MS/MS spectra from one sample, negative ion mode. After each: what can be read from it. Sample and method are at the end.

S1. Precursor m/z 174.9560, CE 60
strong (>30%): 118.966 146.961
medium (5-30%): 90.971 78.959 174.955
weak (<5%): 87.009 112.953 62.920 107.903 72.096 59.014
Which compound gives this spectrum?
Likely calcium adduct ion: CaC3H3O6-. Confidence 0.89. Elutes at 249 s.

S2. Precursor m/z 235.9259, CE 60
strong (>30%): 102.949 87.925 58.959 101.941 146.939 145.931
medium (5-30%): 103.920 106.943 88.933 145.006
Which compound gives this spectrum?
Likely inorganic or metal-containing ion. Confidence 0.80. Elutes at 220 s.

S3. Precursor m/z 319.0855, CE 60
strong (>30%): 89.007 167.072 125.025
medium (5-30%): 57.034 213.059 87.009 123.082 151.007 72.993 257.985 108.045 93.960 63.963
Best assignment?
Formula candidates: C13H19O7S- (score 0.66, explains 83%). The first would be C13H20O7S as [M-H]-. Under C13H19O7S-: main product ions: 213.059 C10H13O3S-, 167.072 C9H11O3-, 151.007 C4H7O4S-, 125.025 C6H5O3-, 123.082 C8H11O-, 89.007 C3H5OS-, 87.009 C3H3O3-, 72.993 C2HO3-, 57.034 C3H5O-. Elutes at 245 s.

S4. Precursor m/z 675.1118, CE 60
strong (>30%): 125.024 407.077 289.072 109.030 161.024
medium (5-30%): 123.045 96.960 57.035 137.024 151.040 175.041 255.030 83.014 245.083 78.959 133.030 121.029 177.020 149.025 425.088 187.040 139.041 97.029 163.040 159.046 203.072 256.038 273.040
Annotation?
Low-mass fragments fit 139.041 C7H7O3-, 125.024 C6H5O3-, 123.045 C7H7O2-, 109.030 C6H5O2-, 97.029 C5H5O2-, 83.014 C4H3O2-, 57.035 C3H5O-. Elutes at 222 s.

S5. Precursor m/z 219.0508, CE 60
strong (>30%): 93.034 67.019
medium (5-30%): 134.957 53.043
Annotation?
Ion formula probably C8H11O7-. Confidence 0.76. Elutes at 233 s.
Peaks:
67.019 = C4H3O- (C4H8O6 lost)
93.034 = C6H5O- (C2H6O6 lost)

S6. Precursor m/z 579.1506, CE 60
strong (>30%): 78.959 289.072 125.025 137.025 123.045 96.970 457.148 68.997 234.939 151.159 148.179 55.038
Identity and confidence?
Ion formula C30H27O12-; adduct and structure open. This scan alone may not settle the call. Elutes at 247 s.

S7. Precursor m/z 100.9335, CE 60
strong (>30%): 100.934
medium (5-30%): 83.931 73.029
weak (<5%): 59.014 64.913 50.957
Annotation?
Losses from the precursor: 2 H2O to 64.913. Elutes at 225 s.

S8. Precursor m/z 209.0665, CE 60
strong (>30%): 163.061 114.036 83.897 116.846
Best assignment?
Ion formula C7H13O7-; adduct and structure open. Much of the strong signal is not assigned to this ion. Elutes at 226 s.

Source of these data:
Source: Quercus ilex
Instrument: Thermo Q Exactive Orbitrap
Preparation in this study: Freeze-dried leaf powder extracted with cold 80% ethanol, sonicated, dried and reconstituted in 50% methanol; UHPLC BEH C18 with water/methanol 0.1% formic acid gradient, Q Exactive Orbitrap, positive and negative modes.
Material: leaf
Time: day 12
Method: negative mode
Treatment: control (watered, not inoculated)
This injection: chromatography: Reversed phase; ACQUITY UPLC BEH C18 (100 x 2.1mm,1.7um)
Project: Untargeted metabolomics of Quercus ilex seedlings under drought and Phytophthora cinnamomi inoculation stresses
